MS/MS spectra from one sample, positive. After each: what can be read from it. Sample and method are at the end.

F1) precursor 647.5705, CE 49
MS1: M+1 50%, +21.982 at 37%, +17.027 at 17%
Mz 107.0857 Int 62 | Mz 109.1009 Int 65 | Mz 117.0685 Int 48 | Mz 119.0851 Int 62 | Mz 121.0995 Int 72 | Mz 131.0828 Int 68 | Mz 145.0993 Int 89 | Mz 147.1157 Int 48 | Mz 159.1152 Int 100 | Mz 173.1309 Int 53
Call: Fragments with one fitting formula: 173.1309 C13H17+, 119.0851 C9H11+, 109.1009 C8H13+. Observed at 11.9 min.

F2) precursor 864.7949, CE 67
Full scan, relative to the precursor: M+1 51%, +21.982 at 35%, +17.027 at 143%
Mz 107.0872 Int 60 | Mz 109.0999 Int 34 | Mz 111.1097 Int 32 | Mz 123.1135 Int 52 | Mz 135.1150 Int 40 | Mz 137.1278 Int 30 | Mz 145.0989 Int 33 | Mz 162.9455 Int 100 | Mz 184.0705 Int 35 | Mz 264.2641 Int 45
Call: Unassigned. Observed at 12.2 min.

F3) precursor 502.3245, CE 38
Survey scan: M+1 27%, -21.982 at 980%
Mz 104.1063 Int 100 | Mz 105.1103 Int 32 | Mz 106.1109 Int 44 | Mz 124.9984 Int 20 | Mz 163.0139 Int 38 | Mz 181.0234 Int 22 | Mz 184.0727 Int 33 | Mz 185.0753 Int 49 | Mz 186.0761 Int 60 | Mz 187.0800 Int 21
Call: Fragments with one fitting formula: 104.1063 C5H14NO+. Observed at 9.2 min.

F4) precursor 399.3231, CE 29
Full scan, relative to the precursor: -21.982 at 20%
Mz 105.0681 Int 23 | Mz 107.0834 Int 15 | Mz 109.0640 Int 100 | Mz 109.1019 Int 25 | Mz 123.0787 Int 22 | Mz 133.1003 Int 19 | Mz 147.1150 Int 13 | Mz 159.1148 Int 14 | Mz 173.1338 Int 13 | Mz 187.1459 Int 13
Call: Tentative composition C27H43O2+. This spectrum alone may not be enough to confirm it. Observed at 9.8 min.

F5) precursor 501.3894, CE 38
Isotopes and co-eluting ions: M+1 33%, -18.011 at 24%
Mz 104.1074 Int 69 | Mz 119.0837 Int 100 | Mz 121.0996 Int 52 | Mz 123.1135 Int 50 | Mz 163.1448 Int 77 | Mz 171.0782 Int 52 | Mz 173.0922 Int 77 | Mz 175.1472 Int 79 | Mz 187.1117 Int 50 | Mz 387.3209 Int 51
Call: Unassigned. Observed at 10.1 min.

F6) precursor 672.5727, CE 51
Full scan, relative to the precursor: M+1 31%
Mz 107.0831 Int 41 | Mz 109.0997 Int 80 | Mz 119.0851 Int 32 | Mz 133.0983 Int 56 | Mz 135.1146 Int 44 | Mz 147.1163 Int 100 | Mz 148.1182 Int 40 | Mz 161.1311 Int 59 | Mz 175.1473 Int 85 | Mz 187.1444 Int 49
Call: Fragments with one fitting formula: 161.1311 C12H17+, 147.1163 C11H15+, 119.0851 C9H11+. Observed at 11.9 min.

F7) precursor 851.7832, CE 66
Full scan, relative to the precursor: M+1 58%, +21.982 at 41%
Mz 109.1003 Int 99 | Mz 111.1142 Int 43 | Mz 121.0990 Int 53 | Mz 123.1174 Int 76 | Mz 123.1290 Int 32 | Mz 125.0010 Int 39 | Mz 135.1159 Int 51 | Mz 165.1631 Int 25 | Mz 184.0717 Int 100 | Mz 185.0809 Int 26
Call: Fragments with one fitting formula: 165.1631 C12H21+, 135.1159 C10H15+, 109.1003 C8H13+. Observed at 12.1 min.

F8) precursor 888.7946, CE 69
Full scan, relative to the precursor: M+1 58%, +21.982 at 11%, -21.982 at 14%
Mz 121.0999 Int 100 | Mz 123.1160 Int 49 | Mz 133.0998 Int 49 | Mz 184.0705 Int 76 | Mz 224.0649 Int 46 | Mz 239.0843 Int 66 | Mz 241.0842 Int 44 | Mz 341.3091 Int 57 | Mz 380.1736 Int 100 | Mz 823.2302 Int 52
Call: Fragments with one fitting formula: 123.1160 C9H15+, 121.0999 C9H13+. Observed at 12.0 min.

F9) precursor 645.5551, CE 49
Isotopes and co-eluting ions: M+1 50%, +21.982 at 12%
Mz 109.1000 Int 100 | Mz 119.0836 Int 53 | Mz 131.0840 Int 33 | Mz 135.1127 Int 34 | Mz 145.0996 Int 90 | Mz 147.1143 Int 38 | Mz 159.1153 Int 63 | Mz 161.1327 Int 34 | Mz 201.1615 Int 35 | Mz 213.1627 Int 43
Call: Fragments with one fitting formula: 109.1000 C8H13+. Observed at 11.7 min.

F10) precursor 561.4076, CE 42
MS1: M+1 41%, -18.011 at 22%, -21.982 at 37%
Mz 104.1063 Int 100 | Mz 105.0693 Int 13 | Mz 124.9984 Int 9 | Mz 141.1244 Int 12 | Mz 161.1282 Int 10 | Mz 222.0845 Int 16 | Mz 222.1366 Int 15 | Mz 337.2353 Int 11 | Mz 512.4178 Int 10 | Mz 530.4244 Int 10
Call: Fragments with one fitting formula: 105.0693 C8H9+, 104.1063 C5H14NO+. Observed at 10.0 min.

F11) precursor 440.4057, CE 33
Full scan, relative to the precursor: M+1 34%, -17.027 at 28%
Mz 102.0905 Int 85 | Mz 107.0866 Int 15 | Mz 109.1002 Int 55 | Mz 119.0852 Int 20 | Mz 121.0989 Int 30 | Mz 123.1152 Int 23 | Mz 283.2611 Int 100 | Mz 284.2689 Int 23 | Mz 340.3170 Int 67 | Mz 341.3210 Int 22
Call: Fragments with one fitting formula: 119.0852 C9H11+, 109.1002 C8H13+, 102.0905 C5H12NO+. Observed at 9.8 min.

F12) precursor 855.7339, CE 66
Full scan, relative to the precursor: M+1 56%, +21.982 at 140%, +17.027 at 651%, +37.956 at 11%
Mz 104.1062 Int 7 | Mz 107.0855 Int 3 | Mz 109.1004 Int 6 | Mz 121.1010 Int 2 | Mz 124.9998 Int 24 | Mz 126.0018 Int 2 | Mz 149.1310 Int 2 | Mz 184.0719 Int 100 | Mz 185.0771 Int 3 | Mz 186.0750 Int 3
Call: Fragments with one fitting formula: 109.1004 C8H13+, 104.1062 C5H14NO+. Observed at 11.9 min.

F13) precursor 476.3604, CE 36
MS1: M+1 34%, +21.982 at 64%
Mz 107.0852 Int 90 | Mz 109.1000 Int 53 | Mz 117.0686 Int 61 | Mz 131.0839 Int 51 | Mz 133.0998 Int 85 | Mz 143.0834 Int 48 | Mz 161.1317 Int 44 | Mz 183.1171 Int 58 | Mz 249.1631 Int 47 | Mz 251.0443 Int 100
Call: Fragments with one fitting formula: 117.0686 C9H9+, 109.1000 C8H13+, 107.0852 C8H11+. Observed at 10.7 min.

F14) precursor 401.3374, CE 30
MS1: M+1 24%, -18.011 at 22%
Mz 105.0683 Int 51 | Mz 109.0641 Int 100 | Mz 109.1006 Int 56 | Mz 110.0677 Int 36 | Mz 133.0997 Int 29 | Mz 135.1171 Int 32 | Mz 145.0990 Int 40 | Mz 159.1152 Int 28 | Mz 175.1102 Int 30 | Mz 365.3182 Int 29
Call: Fragments with one fitting formula: 109.1006 C8H13+, 109.0641 C7H9O+. Observed at 9.8 min.

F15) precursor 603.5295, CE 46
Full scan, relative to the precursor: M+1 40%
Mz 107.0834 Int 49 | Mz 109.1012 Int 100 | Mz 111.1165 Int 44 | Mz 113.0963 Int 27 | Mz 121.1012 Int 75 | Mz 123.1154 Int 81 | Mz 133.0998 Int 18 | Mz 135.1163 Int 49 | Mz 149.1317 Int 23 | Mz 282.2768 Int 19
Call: Fragments with one fitting formula: 149.1317 C11H17+, 135.1163 C10H15+, 111.1165 C8H15+. Observed at 12.0 min.

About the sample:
Species: Homo sapiens
MS platform: Agilent 6550 QTOF
Run details: method: RPLC positive mode; material: follicular fluid; fertility status: Control; sample source: Follicular fluid
Data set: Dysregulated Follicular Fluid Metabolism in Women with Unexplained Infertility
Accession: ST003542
